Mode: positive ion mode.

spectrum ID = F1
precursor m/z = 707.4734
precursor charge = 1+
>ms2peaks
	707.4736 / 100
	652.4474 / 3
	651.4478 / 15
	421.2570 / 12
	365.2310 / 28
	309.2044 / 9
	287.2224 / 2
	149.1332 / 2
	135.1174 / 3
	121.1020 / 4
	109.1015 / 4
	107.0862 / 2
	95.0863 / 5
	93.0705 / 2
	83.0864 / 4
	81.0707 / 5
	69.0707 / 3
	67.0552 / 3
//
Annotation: By mass alone: 109.1015 C8H13+, 107.0862 C8H11+, 95.0863 C7H11+, 93.0705 C7H9+, 81.0707 C6H9+. Observed at 483 s.

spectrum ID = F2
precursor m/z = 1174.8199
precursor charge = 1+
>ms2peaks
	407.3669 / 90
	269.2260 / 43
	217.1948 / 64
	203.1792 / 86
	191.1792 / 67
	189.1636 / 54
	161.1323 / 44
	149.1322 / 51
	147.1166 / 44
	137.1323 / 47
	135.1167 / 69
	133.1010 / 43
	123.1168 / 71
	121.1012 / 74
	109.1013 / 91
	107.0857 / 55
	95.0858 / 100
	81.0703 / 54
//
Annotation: By mass alone: 137.1323 C10H17+, 109.1013 C8H13+, 107.0857 C8H11+, 95.0858 C7H11+, 81.0703 C6H9+. Observed at 486 s.

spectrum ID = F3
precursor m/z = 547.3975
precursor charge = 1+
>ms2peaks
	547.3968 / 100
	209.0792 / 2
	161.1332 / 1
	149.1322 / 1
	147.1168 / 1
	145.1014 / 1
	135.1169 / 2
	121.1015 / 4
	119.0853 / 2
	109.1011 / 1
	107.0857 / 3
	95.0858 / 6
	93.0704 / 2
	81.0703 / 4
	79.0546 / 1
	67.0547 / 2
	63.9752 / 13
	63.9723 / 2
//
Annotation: By mass alone: 119.0853 C9H11+, 109.1011 C8H13+, 107.0857 C8H11+, 95.0858 C7H11+, 93.0704 C7H9+, 81.0703 C6H9+, 79.0546 C6H7+, 67.0547 C5H7+. Observed at 493 s.

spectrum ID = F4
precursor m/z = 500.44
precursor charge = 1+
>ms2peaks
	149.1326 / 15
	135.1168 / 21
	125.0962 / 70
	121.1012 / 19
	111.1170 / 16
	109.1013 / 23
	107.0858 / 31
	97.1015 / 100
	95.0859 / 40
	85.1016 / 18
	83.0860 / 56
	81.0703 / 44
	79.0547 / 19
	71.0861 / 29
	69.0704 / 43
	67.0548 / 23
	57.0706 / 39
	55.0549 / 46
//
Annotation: By mass alone: 125.0962 C8H13O+, 111.1170 C8H15+, 109.1013 C8H13+, 107.0858 C8H11+, 97.1015 C7H13+, 95.0859 C7H11+, 85.1016 C6H13+, 83.0860 C6H11+, 81.0703 C6H9+, 79.0547 C6H7+, 71.0861 C5H11+, 69.0704 C5H9+, 67.0548 C5H7+, 57.0706 C4H9+, 55.0549 C4H7+. Observed at 505 s.

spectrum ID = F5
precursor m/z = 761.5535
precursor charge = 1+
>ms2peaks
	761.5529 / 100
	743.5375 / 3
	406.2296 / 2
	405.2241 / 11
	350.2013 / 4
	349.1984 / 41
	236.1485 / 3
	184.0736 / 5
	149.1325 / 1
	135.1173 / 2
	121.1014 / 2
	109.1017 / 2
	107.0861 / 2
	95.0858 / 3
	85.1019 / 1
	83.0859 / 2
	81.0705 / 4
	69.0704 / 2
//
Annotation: By mass alone: 109.1017 C8H13+, 95.0858 C7H11+, 83.0859 C6H11+, 81.0705 C6H9+. Observed at 491 s.

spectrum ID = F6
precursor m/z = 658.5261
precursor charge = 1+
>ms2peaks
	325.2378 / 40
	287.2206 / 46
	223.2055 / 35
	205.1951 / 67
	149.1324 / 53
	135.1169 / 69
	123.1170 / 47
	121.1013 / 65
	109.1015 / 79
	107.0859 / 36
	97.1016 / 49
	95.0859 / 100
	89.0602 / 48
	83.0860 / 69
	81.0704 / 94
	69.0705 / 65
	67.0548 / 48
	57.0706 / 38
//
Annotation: By mass alone: 109.1015 C8H13+, 107.0859 C8H11+, 97.1016 C7H13+, 95.0859 C7H11+, 89.0602 C4H9O2+, 83.0860 C6H11+, 81.0704 C6H9+, 69.0705 C5H9+, 67.0548 C5H7+, 57.0706 C4H9+. Possible markers: 89.0602 (polyethylene glycol unit). Observed at 495 s.

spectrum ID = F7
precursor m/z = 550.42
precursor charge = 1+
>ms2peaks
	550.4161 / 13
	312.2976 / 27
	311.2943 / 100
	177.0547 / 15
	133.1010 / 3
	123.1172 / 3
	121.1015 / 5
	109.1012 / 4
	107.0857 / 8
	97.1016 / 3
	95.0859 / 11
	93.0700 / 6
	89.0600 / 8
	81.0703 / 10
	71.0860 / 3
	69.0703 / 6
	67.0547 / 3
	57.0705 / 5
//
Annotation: By mass alone: 107.0857 C8H11+, 95.0859 C7H11+, 93.0700 C7H9+, 89.0600 C4H9O2+, 81.0703 C6H9+, 69.0703 C5H9+, 57.0705 C4H9+. Observed at 502 s.

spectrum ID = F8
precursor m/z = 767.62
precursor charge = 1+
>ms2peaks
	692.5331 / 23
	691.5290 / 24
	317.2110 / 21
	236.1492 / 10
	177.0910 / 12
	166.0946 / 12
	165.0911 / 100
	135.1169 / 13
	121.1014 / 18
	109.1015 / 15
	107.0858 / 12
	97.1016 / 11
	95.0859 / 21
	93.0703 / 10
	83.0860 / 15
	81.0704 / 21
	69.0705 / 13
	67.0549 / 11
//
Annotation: By mass alone: 109.1015 C8H13+, 107.0858 C8H11+, 97.1016 C7H13+, 95.0859 C7H11+, 93.0703 C7H9+, 83.0860 C6H11+, 81.0704 C6H9+, 69.0705 C5H9+, 67.0549 C5H7+. Observed at 487 s.

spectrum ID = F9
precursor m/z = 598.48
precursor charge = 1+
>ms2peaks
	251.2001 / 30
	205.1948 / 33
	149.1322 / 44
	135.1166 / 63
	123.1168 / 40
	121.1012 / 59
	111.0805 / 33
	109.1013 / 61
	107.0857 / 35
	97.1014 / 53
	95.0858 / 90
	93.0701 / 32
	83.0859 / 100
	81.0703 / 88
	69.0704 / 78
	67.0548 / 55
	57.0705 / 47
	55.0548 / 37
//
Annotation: By mass alone: 111.0805 C7H11O+, 109.1013 C8H13+, 107.0857 C8H11+, 97.1014 C7H13+, 95.0858 C7H11+, 93.0701 C7H9+, 83.0859 C6H11+, 81.0703 C6H9+, 69.0704 C5H9+, 67.0548 C5H7+, 57.0705 C4H9+, 55.0548 C4H7+. Observed at 490 s.

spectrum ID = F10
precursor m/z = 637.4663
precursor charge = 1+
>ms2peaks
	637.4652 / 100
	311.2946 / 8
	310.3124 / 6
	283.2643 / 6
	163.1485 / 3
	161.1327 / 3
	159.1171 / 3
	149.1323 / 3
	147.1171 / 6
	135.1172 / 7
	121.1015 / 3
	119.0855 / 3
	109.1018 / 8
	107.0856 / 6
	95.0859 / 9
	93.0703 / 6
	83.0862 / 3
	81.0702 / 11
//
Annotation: By mass alone: 119.0855 C9H11+, 109.1018 C8H13+, 107.0856 C8H11+, 95.0859 C7H11+, 93.0703 C7H9+, 83.0862 C6H11+, 81.0702 C6H9+. Observed at 493 s.

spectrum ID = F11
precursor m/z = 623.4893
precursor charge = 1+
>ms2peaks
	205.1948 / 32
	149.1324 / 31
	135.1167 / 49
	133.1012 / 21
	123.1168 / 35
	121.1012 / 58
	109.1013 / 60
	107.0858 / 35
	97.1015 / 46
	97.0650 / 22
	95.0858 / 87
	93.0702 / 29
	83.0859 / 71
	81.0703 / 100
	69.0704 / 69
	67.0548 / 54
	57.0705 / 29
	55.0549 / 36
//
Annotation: By mass alone: 109.1013 C8H13+, 107.0858 C8H11+, 97.1015 C7H13+, 97.0650 C6H9O+, 95.0858 C7H11+, 93.0702 C7H9+, 83.0859 C6H11+, 81.0703 C6H9+, 69.0704 C5H9+, 67.0548 C5H7+, 57.0705 C4H9+, 55.0549 C4H7+. Observed at 495 s.

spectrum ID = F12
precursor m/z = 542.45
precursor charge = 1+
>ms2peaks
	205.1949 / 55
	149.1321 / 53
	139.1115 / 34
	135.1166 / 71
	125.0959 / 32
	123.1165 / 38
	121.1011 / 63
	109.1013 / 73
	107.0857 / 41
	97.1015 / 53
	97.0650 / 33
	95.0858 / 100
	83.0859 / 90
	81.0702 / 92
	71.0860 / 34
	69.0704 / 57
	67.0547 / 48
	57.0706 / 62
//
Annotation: By mass alone: 109.1013 C8H13+, 107.0857 C8H11+, 97.1015 C7H13+, 97.0650 C6H9O+, 95.0858 C7H11+, 83.0859 C6H11+, 81.0702 C6H9+, 71.0860 C5H11+, 69.0704 C5H9+, 67.0547 C5H7+, 57.0706 C4H9+. Observed at 502 s.

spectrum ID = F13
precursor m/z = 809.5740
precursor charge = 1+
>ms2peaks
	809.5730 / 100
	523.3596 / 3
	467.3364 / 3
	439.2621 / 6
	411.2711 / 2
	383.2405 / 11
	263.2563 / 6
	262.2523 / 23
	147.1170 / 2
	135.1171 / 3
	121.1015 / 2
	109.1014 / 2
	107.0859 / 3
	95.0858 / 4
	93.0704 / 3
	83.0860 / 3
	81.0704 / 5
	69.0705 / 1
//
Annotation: By mass alone: 109.1014 C8H13+, 107.0859 C8H11+, 95.0858 C7H11+, 93.0704 C7H9+, 83.0860 C6H11+, 81.0704 C6H9+, 69.0705 C5H9+. Observed at 502 s.

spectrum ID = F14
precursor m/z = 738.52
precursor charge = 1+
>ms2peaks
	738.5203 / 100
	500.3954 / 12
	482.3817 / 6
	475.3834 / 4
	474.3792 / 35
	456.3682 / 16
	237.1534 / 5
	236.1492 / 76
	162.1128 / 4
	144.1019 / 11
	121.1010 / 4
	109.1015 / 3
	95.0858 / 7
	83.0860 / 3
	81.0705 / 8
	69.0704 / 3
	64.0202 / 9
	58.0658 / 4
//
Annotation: By mass alone: 144.1019 C7H14NO2+, 95.0858 C7H11+, 81.0705 C6H9+, 58.0658 C3H8N+. Observed at 484 s.

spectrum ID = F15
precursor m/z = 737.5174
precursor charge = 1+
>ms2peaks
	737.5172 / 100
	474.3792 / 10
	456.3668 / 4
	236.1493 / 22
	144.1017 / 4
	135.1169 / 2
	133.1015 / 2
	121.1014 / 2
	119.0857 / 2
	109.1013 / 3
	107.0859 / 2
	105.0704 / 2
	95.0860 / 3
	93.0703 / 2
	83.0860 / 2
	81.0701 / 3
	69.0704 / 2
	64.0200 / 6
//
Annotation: By mass alone: 119.0857 C9H11+, 109.1013 C8H13+, 107.0859 C8H11+, 105.0704 C8H9+, 95.0860 C7H11+, 93.0703 C7H9+, 83.0860 C6H11+, 81.0701 C6H9+, 69.0704 C5H9+. Observed at 483 s.

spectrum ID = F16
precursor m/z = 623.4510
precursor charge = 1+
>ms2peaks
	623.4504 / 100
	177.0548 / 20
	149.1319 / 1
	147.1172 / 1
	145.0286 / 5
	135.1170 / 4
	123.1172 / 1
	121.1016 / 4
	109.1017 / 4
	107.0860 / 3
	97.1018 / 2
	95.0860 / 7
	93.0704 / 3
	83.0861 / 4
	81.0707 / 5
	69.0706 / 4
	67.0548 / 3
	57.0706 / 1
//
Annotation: By mass alone: 109.1017 C8H13+, 107.0860 C8H11+, 97.1018 C7H13+, 95.0860 C7H11+, 93.0704 C7H9+, 83.0861 C6H11+, 81.0707 C6H9+, 69.0706 C5H9+, 67.0548 C5H7+, 57.0706 C4H9+. Observed at 489 s.

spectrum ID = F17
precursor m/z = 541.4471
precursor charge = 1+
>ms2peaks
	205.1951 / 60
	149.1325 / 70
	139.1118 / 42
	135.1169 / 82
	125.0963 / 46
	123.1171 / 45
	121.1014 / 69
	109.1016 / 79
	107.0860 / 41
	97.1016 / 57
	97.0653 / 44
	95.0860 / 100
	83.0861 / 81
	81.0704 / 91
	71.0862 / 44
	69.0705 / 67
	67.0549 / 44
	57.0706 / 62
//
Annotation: By mass alone: 139.1118 C9H15O+, 125.0963 C8H13O+, 109.1016 C8H13+, 107.0860 C8H11+, 97.1016 C7H13+, 97.0653 C6H9O+, 95.0860 C7H11+, 83.0861 C6H11+, 81.0704 C6H9+, 71.0862 C5H11+, 69.0705 C5H9+, 67.0549 C5H7+, 57.0706 C4H9+. Observed at 501 s.

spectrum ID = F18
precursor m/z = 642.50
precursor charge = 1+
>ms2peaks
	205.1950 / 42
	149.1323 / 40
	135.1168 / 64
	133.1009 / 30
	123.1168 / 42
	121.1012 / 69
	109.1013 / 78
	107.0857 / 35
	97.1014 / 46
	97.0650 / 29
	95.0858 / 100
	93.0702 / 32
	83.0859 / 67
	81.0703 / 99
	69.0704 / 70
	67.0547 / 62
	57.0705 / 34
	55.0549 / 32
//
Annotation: By mass alone: 109.1013 C8H13+, 107.0857 C8H11+, 97.1014 C7H13+, 97.0650 C6H9O+, 95.0858 C7H11+, 93.0702 C7H9+, 83.0859 C6H11+, 81.0703 C6H9+, 69.0704 C5H9+, 67.0547 C5H7+, 57.0705 C4H9+, 55.0549 C4H7+. Observed at 496 s.

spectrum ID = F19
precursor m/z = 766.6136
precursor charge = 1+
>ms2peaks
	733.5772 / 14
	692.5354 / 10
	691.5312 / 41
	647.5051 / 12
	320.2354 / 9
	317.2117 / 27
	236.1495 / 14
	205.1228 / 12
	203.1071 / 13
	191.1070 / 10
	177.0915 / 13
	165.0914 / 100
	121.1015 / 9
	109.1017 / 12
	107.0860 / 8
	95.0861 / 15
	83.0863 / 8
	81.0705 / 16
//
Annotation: By mass alone: 109.1017 C8H13+, 107.0860 C8H11+, 95.0861 C7H11+, 83.0863 C6H11+, 81.0705 C6H9+. Observed at 485 s.

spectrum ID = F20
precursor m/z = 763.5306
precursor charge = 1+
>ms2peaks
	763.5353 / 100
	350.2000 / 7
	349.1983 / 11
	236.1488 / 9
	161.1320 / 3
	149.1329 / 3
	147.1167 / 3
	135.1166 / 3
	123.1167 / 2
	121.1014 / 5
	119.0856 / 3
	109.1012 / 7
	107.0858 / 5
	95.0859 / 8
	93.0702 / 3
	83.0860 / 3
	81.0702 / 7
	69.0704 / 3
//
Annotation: By mass alone: 119.0856 C9H11+, 109.1012 C8H13+, 107.0858 C8H11+, 95.0859 C7H11+, 93.0702 C7H9+, 83.0860 C6H11+, 81.0702 C6H9+, 69.0704 C5H9+. Observed at 490 s.

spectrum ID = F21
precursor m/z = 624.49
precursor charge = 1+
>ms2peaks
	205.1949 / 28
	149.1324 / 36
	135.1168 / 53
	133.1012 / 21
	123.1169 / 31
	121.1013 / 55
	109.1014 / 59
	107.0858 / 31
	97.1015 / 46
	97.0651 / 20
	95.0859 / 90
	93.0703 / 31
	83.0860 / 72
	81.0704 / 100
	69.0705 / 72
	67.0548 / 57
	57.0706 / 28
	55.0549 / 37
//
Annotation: By mass alone: 109.1014 C8H13+, 107.0858 C8H11+, 97.1015 C7H13+, 97.0651 C6H9O+, 95.0859 C7H11+, 93.0703 C7H9+, 83.0860 C6H11+, 81.0704 C6H9+, 69.0705 C5H9+, 67.0548 C5H7+, 57.0706 C4H9+, 55.0549 C4H7+. Observed at 495 s.

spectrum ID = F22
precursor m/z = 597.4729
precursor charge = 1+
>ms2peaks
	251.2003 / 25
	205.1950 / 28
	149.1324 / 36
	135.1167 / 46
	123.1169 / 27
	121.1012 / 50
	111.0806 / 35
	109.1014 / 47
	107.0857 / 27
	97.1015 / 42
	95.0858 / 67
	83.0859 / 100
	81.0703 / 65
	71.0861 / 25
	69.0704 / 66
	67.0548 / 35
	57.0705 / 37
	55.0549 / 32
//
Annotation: By mass alone: 111.0806 C7H11O+, 109.1014 C8H13+, 107.0857 C8H11+, 97.1015 C7H13+, 95.0858 C7H11+, 83.0859 C6H11+, 81.0703 C6H9+, 71.0861 C5H11+, 69.0704 C5H9+, 67.0548 C5H7+, 57.0705 C4H9+, 55.0549 C4H7+. Observed at 489 s.

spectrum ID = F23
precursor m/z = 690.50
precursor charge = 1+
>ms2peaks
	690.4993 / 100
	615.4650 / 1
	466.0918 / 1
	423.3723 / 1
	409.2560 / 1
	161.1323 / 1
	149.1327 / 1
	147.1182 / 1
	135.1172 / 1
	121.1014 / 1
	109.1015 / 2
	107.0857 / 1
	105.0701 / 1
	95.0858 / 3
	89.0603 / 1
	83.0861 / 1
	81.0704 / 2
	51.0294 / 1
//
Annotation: Likely formula C39H70O8 ([M+Na]+, ion C39H70NaO8+). What was isolated is the M+1 isotope of that ion. Observed at 500 s.

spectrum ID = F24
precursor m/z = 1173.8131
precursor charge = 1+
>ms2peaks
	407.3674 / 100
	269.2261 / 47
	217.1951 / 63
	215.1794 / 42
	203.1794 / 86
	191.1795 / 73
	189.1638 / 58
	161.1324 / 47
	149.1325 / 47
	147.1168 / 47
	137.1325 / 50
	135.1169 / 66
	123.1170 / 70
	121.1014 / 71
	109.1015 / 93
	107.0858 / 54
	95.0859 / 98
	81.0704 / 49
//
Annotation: By mass alone: 137.1325 C10H17+, 109.1015 C8H13+, 107.0858 C8H11+, 95.0859 C7H11+, 81.0704 C6H9+. Observed at 486 s.

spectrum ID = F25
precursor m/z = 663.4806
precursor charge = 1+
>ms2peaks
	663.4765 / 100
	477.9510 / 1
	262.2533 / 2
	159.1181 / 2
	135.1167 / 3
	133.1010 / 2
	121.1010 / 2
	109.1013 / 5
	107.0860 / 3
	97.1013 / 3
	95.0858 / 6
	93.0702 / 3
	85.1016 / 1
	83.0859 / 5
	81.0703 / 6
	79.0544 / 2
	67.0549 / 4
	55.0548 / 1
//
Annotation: By mass alone: 109.1013 C8H13+, 107.0860 C8H11+, 97.1013 C7H13+, 95.0858 C7H11+, 93.0702 C7H9+, 85.1016 C6H13+, 83.0859 C6H11+, 81.0703 C6H9+, 79.0544 C6H7+, 67.0549 C5H7+, 55.0548 C4H7+. Observed at 498 s.

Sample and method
Organism: Euphorbiaceae
Mass spectrometer: Q-Exactive Plus
Preparation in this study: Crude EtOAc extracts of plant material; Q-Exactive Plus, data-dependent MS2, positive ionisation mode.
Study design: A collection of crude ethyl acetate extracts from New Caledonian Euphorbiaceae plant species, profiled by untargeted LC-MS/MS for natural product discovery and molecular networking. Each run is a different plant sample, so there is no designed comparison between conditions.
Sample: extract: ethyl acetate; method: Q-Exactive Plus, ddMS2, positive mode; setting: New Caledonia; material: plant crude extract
Dataset: New Caledonian Euphorbiaceae part1
Tags: euphorbiaceae, new-caledonia
